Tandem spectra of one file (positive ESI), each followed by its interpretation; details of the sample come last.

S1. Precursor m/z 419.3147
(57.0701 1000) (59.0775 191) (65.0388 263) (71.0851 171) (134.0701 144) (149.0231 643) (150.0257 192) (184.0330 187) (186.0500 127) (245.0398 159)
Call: Main product ions: 149.0231 C8H5O3+, 71.0851 C5H11+, 65.0388 C5H5+, 57.0701 C4H9+. Likely formula C26H42O4 ([M+H]+, ion C26H43O4+). Likely class: Benzene and substituted derivatives. It comes off at 20.3 min.
Structure candidates for C26H42O4 [M+H]+, most likely first: 0.25 Diisononyl phthalate, CC(C)CCCCCCOC(=O)c1ccccc1C(=O)OCCCCCCC(C)C; 0.09 Bis(3,5,5-trimethylhexyl) phthalate, CC(CCOC(=O)c1ccccc1C(=O)OCCC(C)CC(C)(C)C)CC(C)(C)C; 0.09 CC(C)CCCCCCCCOC(=O)c1ccccc1C(=O)OCCCCC(C)C; 0.07 CC(C)CCCCCCCOC(=O)c1ccccc1C(=O)OCCCCCC(C)C; 0.05 Octyl decyl phthalate, CCCCCCCCCCOC(=O)c1ccccc1C(=O)OCCCCCCCC; 0.45 none of these

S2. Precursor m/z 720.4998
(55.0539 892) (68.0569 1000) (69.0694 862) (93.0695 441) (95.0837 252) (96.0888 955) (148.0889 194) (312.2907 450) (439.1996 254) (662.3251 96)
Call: Small ions: 93.0695 C7H9+, 69.0694 C5H9+, 55.0539 C4H7+. It comes off at 20.3 min.

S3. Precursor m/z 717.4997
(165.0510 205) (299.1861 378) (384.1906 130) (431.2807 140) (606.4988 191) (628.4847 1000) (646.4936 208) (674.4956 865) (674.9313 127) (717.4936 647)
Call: Neutral losses: HNCO to 674.4956. It comes off at 20.2 min.

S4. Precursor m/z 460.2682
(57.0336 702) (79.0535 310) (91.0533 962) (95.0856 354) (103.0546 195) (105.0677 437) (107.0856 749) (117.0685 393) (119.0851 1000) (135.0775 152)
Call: Small ions: 119.0851 C9H11+, 107.0856 C8H11+, 91.0533 C7H7+. Commonly read as 91.0533 (benzyl or tropylium), though other structures fit. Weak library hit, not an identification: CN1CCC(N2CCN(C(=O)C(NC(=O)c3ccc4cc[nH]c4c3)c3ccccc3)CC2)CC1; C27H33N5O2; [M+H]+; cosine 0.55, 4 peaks. It comes off at 20.3 min.

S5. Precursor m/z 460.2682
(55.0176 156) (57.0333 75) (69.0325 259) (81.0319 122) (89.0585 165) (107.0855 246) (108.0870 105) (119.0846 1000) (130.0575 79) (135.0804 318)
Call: Small ions: 119.0846 C9H11+, 107.0855 C8H11+, 55.0176 C3H3O+. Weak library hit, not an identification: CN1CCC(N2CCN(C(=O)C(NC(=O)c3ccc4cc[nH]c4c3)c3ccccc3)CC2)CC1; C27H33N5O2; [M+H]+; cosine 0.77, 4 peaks. It comes off at 20.3 min.

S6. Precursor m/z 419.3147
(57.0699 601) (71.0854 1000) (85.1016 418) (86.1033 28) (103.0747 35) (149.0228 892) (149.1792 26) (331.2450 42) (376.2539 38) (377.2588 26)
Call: Tentative formulas, best first: C26H43O4+ (79% of fragment height). Under C26H43O4+: fragment formulas: 149.0228 C8H5O3+, 85.1016 C6H13+, 71.0854 C5H11+, 57.0699 C4H9+. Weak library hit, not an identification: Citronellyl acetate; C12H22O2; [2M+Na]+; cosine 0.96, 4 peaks. It comes off at 20.3 min.

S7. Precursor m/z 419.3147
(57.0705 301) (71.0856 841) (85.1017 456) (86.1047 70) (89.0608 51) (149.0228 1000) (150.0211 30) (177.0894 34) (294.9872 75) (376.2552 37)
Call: Small ions: 85.1017 C6H13+, 71.0856 C5H11+, 57.0705 C4H9+. Tentative formulas, best first: C26H43O4+ (67% of fragment height). If right, neutral C26H42O4, [M+H]+. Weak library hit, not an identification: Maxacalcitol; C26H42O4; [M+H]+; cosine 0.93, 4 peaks. It comes off at 20.3 min.

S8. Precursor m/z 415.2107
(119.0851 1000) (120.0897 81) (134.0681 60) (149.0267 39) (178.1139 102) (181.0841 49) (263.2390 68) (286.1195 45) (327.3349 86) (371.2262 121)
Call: Best ion formula, uncertain: C24H31O6+. It comes off at 20.3 min.
Structure candidates for C24H30O6 [M+H]+, most likely first: 0.16 Dimethyldibenzylidene sorbitol, Cc1ccc(C2OC3COC(c4ccc(C)c(C)c4)OC3C(C(O)CO)O2)cc1C; 0.04 CCc1ccc(C2OC3COC(c4ccc(CC)cc4)OC3C(C(O)CO)O2)cc1; 0.80 none of these

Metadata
Source: Tolypocladium inflatum
Mass spectrometer: 6545 Q-TOF LC/MS
Preparation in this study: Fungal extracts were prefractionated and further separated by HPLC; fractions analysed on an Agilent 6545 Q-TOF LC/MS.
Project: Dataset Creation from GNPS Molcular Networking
Tags: fungi, peptaibols, peptaibiotics, tolypocladamide
MassIVE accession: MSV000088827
